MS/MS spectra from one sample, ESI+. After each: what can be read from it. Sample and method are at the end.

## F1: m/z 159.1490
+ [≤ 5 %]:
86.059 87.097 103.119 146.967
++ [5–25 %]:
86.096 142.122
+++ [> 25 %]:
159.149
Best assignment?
Likely formula C8H18N2O ([M+H]+, ion C8H19N2O+). A better scan would help confirm this. (p = 0.92). Eluted at 0.6 min.
Ranked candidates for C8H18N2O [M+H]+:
16% C3:0 Cadaverine, CCC(=O)NCCCCCN
84% none of these
Peak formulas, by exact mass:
86.059 C4H8NO+ (loss of C4H11N)
86.096 C5H12N+ (loss of C3H7NO)
142.122 C8H16NO+ (loss of NH3)
159.149 precursor

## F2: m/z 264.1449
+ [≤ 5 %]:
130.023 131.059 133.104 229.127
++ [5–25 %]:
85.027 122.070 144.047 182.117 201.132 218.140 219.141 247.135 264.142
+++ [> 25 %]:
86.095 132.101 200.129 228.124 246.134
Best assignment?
Ion formula C11H22NO6+; adduct and structure open. A better scan would help confirm this. Eluted at 0.6 min.

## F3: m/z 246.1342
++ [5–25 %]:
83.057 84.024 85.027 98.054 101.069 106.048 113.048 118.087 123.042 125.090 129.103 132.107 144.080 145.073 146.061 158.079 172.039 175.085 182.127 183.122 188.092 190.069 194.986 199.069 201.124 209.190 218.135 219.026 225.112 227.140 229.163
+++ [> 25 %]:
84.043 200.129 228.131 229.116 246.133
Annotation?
Ion formula C11H20NO5+; adduct and structure open. A better scan would help confirm this. Eluted at 0.6 min.

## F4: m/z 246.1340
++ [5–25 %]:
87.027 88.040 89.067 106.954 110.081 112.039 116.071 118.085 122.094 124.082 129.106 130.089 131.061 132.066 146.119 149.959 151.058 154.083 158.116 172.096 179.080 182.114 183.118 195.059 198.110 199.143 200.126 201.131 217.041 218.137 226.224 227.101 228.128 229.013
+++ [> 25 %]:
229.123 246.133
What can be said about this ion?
Ion formula C11H20NO5+; adduct and structure open. A better scan would help confirm this. Eluted at 0.6 min.

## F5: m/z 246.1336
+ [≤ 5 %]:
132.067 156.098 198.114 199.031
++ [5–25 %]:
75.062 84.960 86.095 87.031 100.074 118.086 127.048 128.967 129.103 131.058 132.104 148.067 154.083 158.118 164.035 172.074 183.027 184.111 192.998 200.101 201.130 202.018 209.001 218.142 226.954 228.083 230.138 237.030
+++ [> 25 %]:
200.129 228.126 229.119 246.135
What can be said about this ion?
Neutral losses: CH2O2 to 200.129. Low-mass fragments fit 118.086 C5H12NO2+. No formula scored well. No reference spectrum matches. Eluted at 0.7 min.

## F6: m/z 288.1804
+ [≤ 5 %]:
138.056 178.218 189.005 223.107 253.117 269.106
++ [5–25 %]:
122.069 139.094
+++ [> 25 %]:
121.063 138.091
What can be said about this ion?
Best ion formula, uncertain: C14H26NO5+. A better scan would help confirm this. Eluted at 0.7 min.

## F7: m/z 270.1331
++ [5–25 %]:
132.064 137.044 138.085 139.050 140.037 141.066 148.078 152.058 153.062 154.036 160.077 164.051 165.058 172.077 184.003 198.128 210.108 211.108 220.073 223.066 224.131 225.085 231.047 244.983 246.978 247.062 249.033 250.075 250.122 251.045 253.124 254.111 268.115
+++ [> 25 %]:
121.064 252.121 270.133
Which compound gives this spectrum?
Likely formula C13H19NO5 ([M+H]+, ion C13H20NO5+). Eluted at 0.7 min.

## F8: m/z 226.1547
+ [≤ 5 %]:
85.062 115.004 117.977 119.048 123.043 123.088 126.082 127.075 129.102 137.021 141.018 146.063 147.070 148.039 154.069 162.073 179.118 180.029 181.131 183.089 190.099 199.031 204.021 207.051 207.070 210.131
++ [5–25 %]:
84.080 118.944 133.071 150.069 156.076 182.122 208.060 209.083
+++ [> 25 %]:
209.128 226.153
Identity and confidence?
Best ion formula, uncertain: C11H20N3O2+. Eluted at 0.7 min.

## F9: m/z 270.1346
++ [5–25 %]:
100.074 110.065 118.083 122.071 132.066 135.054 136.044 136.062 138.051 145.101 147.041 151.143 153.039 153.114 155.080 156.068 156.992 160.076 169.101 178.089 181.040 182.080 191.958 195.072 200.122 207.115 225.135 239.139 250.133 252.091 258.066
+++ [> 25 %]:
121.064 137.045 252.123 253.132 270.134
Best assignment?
Best ion formula, uncertain: C14H16N5O+. (p = 0.57). Eluted at 0.7 min.
Peak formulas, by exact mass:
121.064 C8H9O+ (loss of C6H7N5)
122.071 C6H8N3+ (loss of C8H8N2O)
135.054 C7H7N2O+ (loss of C7H9N3)
136.062 C5H6N5+ (loss of C9H10O)
137.045 C5H5N4O+ (loss of C9H11N)
145.101 C11H13+ (loss of C3H3N5O)
252.123 C14H14N5+ (loss of H2O)
253.132 C14H15N5+•
270.134 precursor

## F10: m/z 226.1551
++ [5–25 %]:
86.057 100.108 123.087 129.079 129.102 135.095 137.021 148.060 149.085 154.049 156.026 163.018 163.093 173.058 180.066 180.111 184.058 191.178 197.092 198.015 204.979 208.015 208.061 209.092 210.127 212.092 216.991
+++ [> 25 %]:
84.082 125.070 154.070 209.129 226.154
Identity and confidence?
Best ion formula, uncertain: C11H20N3O2+. Eluted at 0.7 min.

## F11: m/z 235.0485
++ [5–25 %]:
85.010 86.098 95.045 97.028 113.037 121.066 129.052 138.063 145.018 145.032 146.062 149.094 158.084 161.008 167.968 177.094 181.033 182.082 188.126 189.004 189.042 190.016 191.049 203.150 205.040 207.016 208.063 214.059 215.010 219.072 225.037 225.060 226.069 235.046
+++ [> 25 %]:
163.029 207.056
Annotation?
Reads as metal adduct ion. A better scan would help confirm this. (p = 0.84). Eluted at 0.7 min.

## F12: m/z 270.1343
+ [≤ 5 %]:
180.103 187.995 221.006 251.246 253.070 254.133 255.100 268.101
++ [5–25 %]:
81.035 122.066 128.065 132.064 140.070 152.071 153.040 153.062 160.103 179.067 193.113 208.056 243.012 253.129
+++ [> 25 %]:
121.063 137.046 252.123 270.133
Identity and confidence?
Best ion formula, uncertain: C13H20NO5+. A better scan would help confirm this. (p = 0.79). Eluted at 0.7 min.
Peak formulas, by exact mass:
132.064 C5H10NO3+ (loss of C8H10O2)
137.046 C7H7NO2+•
140.070 C7H10NO2+ (loss of C6H10O3)
252.123 C13H18NO4+ (loss of H2O)
270.133 precursor

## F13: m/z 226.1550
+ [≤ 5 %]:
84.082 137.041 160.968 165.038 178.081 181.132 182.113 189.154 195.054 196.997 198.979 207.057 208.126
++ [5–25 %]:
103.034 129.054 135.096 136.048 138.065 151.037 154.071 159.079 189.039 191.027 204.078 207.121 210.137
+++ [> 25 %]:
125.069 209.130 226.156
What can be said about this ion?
Ion formula C11H20N3O2+; adduct and structure open. A better scan would help confirm this. Eluted at 0.7 min.

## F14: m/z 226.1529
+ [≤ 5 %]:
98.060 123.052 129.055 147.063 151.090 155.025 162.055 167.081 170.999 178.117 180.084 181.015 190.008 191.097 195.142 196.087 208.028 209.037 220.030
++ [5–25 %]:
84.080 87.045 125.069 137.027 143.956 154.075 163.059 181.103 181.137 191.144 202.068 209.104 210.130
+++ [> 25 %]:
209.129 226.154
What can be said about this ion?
Low-mass fragments fit 84.080 C5H10N+. Commonly read as 84.080 (lysine or pipecolate immonium), though other structures fit. No formula scored well. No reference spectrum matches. Eluted at 0.7 min.

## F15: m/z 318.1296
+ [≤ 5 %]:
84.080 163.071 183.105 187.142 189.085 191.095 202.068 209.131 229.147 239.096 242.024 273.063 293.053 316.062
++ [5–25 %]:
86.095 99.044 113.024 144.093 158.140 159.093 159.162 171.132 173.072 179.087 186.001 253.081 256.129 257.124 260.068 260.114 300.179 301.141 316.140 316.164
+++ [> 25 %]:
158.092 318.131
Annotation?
Low-mass fragments fit 113.024 C5H5O3+, 99.044 C5H7O2+. No formula scored well. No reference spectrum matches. Eluted at 0.7 min.

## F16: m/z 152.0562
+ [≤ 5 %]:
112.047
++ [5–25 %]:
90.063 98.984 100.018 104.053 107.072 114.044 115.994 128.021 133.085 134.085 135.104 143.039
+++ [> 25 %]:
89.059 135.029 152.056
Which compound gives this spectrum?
Ion formula C5H6N5O+; adduct and structure open. A better scan would help confirm this. Eluted at 0.7 min.

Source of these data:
Source: Homo sapiens
MS platform: maXis
Study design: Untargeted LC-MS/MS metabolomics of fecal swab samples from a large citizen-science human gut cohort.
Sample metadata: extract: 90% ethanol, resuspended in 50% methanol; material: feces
Dataset: AmericanGut3K dataset
